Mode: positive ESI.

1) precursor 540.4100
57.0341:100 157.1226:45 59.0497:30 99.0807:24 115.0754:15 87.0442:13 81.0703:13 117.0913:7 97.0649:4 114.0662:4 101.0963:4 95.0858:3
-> Likely formula C27H54O9 ([M+NH4]+, ion C27H58NO9+). Class: Organooxygen compounds. Retention time: 5.0 min.
Peaks:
- 157.1226 C9H17O2+
- 117.0913 C6H13O2+
- 115.0754 C6H11O2+
- 99.0807 C6H11O+
- 97.0649 C6H9O+
- 87.0442 C4H7O2+
- 81.0703 C6H9+
- 59.0497 C3H7O+
- 57.0341 C3H5O+
Possible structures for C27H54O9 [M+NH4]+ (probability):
- 0.19 C=CCOCC(C)OCC(C)OCC(C)OCC(C)OCC(C)OCC(C)OCC(C)OCC(C)O (in silico)
- 0.03 C=CCOC(C)COC(C)COC(C)COC(C)COC(C)COC(C)COC(C)COC(C)CO (in silico)
- 0.78 not listed

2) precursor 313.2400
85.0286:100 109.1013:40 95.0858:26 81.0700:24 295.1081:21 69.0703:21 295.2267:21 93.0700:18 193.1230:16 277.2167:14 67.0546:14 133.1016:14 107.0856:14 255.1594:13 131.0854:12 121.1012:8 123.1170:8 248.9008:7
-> By mass alone: 123.1170 C9H15+, 121.1012 C9H13+, 109.1013 C8H13+, 107.0856 C8H11+, 95.0858 C7H11+, 93.0700 C7H9+, 85.0286 C4H5O2+, 81.0700 C6H9+, 69.0703 C5H9+, 67.0546 C5H7+. Retention time: 5.1 min.

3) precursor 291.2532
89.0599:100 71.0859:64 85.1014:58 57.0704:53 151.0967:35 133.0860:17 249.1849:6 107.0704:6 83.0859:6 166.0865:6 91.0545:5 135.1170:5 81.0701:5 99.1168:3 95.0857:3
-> [M+H]+ of C16H34O4; probably 2-[2-(2-decoxyethoxy)ethoxy]ethanol, CCCCCCCCCCOCCOCCOCCO or a near isomer. Retention time: 5.1 min.
Peaks:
- 151.0967 C6H15O4+
- 135.1170 C10H15+
- 107.0704 C4H11O3+
- 91.0545 C7H7+
- 85.1014 C6H13+
- 83.0859 C6H11+
- 81.0701 C6H9+
- 71.0859 C5H11+
- 57.0704 C4H9+
Possible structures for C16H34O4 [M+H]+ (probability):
- 0.71 2-[2-(2-decoxyethoxy)ethoxy]ethanol, CCCCCCCCCCOCCOCCOCCO
- 0.29 not listed

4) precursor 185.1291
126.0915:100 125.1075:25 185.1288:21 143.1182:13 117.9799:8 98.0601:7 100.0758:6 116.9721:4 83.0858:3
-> Likely formula C9H16N2O2 ([M+H]+, ion C9H17N2O2+). Retention time: 5.1 min.
Peaks:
- 185.1288 C9H17N2O2+ (precursor)
- 143.1182 C7H15N2O+ (C2H2O lost)
- 126.0915 C7H12NO+ (C2H5NO lost)
- 125.1075 C7H13N2+ (C2H4O2 lost)
- 100.0758 C5H10NO+ (C4H7NO lost)
- 98.0601 C5H8NO+ (C4H9NO lost)
Possible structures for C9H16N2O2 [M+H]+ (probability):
- 0.43 N-[3-(2-oxopyrrolidin-1-yl)propyl]acetamide, CC(=O)NCCCN1CCCC1=O
- 0.57 not listed

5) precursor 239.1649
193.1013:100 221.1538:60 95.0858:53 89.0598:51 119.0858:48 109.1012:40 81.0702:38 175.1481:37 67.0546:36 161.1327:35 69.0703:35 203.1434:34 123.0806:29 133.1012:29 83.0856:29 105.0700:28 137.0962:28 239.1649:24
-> Ion formula C14H23O3+; adduct and structure open. Retention time: 5.0 min.
Peaks:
- 239.1649 C14H23O3+ (precursor)
- 221.1538 C14H21O2+ (H2O lost)
- 203.1434 C14H19O+ (2 H2O lost)
- 175.1481 C13H19+ (CH2O2 + H2O lost)
- 161.1327 C12H17+ (C2H6O3 lost)
- 137.0962 C9H13O+
- 133.1012 C10H13+
- 123.0806 C8H11O+
- 119.0858 C9H11+
- 109.1012 C8H13+
- 105.0700 C8H9+
- 95.0858 C7H11+
- 83.0856 C6H11+
- 81.0702 C6H9+
- 69.0703 C5H9+
- 67.0546 C5H7+

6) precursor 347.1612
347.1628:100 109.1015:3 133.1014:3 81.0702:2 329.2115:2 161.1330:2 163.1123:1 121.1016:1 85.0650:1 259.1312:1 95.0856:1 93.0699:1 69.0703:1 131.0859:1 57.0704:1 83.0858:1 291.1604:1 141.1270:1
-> Tentative composition C21H24NaO3+. This ion alone may not settle the call. Retention time: 5.0 min.
Peaks:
- 347.1628 C21H24NaO3+ (precursor)
- 259.1312 C14H20NaO3+ (C7H4 lost)
- 163.1123 C11H15O+
- 161.1330 C12H17+
- 141.1270 C9H17O+
- 133.1014 C10H13+
- 131.0859 C10H11+
- 121.1016 C9H13+
- 109.1015 C8H13+
- 95.0856 C7H11+
- 93.0699 C7H9+
- 85.0650 C5H9O+
- 83.0858 C6H11+
- 81.0702 C6H9+
- 69.0703 C5H9+
- 57.0704 C4H9+

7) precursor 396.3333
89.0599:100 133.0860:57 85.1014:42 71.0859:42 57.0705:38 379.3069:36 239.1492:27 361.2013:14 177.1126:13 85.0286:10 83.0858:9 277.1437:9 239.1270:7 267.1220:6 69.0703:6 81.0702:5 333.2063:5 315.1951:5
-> [M+NH4]+ of C20H42O6; a weak lead is 2-[2-[2-[2-(2-decoxyethoxy)ethoxy]ethoxy]ethoxy]ethanol, CCCCCCCCCCOCCOCCOCCOCCOCCO or something close to it. Retention time: 5.1 min.
Peaks:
- 379.3069 C20H43O6+ (NH3 lost)
- 239.1492 C10H23O6+
- 177.1126 C8H17O4+
- 133.0860 C6H13O3+
- 89.0599 C4H9O2+
- 85.1014 C6H13+
- 85.0286 C4H5O2+
- 83.0858 C6H11+
- 81.0702 C6H9+
- 71.0859 C5H11+
- 69.0703 C5H9+
- 57.0705 C4H9+
Possible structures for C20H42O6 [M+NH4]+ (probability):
- 0.50 2-[2-[2-[2-(2-decoxyethoxy)ethoxy]ethoxy]ethoxy]ethanol, CCCCCCCCCCOCCOCCOCCOCCOCCO
- 0.06 CCCCC(C)CCCCOCCOCCOCCOCCOCCO
- 0.05 CCCCCCC(C)CCOCCOCCOCCOCCOCCO
- 0.04 CC(C)CCCCCCCOCCOCCOCCOCCOCCO
- 0.04 CCCCCC(C)CCCOCCOCCOCCOCCOCCO
- 0.31 not listed

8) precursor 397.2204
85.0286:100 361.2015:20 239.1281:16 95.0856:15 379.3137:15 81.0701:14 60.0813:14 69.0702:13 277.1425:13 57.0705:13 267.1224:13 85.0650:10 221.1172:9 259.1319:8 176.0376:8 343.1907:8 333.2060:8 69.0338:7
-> Likely formula C21H32O7 ([M+H]+, ion C21H33O7+). This scan alone may not settle the call. Retention time: 5.0 min.
Peaks:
- 361.2015 C21H29O5+ (2 H2O lost)
- 343.1907 C21H27O4+ (3 H2O lost)
- 333.2060 C20H29O4+ (CH2O2 + H2O lost)
- 277.1425 C16H21O4+
- 267.1224 C14H19O5+
- 239.1281 C13H19O4+
- 221.1172 C13H17O3+
- 95.0856 C7H11+
- 85.0650 C5H9O+
- 85.0286 C4H5O2+
- 81.0701 C6H9+
- 69.0702 C5H9+
- 69.0338 C4H5O+
- 57.0705 C4H9+

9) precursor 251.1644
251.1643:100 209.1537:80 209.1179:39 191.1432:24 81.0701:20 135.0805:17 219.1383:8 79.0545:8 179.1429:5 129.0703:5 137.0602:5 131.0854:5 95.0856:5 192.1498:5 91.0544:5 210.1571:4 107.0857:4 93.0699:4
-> Likely formula C15H22O3 ([M+H]+, ion C15H23O3+). Retention time: 5.0 min.
Peaks:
- 251.1643 C15H23O3+ (precursor)
- 219.1383 C14H19O2+ (CH4O lost)
- 209.1537 C13H21O2+ (C2H2O lost)
- 209.1179 C12H17O3+ (C3H6 lost)
- 191.1432 C13H19O+ (C2H4O2 lost)
- 179.1429 C12H19O+ (C3H4O2 lost)
- 137.0602 C8H9O2+
- 135.0805 C9H11O+
- 131.0854 C10H11+
- 129.0703 C10H9+
- 107.0857 C8H11+
- 95.0856 C7H11+
- 93.0699 C7H9+
- 91.0544 C7H7+
- 81.0701 C6H9+
- 79.0545 C6H7+

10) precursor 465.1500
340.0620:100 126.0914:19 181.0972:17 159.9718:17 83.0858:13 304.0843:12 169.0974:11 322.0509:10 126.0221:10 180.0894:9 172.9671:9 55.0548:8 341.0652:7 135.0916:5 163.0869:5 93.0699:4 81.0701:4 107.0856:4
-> By mass alone: 83.0858 C6H11+, 55.0548 C4H7+. Retention time: 5.0 min.

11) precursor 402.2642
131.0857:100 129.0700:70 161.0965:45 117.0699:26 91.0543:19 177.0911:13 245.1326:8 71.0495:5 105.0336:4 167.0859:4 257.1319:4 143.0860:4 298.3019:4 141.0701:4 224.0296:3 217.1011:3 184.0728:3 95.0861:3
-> Ion formula C24H36NO4+; adduct and structure open. This scan alone may not settle the call. Retention time: 5.1 min.
Peaks:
- 177.0911 C11H13O2+
- 167.0859 C13H11+
- 161.0965 C11H13O+
- 131.0857 C10H11+
- 129.0700 C10H9+
- 117.0699 C9H9+
- 105.0336 C7H5O+
- 91.0543 C7H7+
- 71.0495 C4H7O+

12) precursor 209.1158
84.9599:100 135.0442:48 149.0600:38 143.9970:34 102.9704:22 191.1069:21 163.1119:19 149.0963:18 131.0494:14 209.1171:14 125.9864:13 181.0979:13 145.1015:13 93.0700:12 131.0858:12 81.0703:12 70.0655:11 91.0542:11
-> By mass alone: 163.1119 C11H15O+, 149.0963 C10H13O+, 145.1015 C11H13+, 131.0858 C10H11+, 93.0700 C7H9+, 91.0542 C7H7+, 81.0703 C6H9+, 70.0655 C4H8N+. Retention time: 5.0 min.

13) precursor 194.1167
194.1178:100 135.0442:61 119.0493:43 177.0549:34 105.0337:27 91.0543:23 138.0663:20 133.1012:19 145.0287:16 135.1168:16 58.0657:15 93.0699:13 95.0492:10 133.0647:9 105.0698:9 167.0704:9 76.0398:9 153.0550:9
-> Tentative composition C11H16NO2+. Retention time: 5.0 min.
Peaks:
- 194.1178 C11H16NO2+ (precursor)
- 135.1168 C10H15+ (CHNO2 lost)
- 135.0442 C8H7O2+ (C3H9N lost)
- 133.1012 C10H13+ (CH3NO2 lost)
- 133.0647 C9H9O+ (C2H7NO lost)
- 119.0493 C8H7O+ (C3H9NO lost)
- 105.0698 C8H9+ (C3H7NO2 lost)
- 105.0337 C7H5O+ (C4H11NO lost)
- 95.0492 C6H7O+ (C5H9NO lost)
- 93.0699 C7H9+
- 91.0543 C7H7+
- 76.0398 C2H6NO2+
- 58.0657 C3H8N+

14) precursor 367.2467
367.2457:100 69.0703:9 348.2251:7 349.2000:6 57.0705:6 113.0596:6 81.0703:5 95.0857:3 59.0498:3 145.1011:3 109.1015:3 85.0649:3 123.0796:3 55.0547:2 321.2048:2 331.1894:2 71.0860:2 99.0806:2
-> Precursor loses C2H6O to 321.2048. By mass alone: 145.1011 C11H13+, 109.1015 C8H13+, 99.0806 C6H11O+, 95.0857 C7H11+, 85.0649 C5H9O+, 81.0703 C6H9+, 71.0860 C5H11+, 69.0703 C5H9+, 59.0498 C3H7O+, 57.0705 C4H9+, 55.0547 C4H7+. Retention time: 5.1 min.

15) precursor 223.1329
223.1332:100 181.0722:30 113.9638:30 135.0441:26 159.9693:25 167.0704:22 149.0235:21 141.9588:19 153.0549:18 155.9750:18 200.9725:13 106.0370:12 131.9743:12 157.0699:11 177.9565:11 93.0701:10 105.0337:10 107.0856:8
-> Ion formula C13H19O3+; adduct and structure open. This scan alone may not settle the call. Much of the strong signal is not assigned to this ion. Retention time: 5.1 min.

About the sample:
Species: Homo sapiens
Instrument: Q Exactive
Preparation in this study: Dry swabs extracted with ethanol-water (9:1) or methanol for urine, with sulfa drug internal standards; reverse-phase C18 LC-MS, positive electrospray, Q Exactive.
Method: C18 positive ESI, Q Exactive
Material: urine
Clinical group: healthy
Extract: methanol
Data set: Amerindians UrbanizationGradient
Keywords: feces, urine, skin, urban
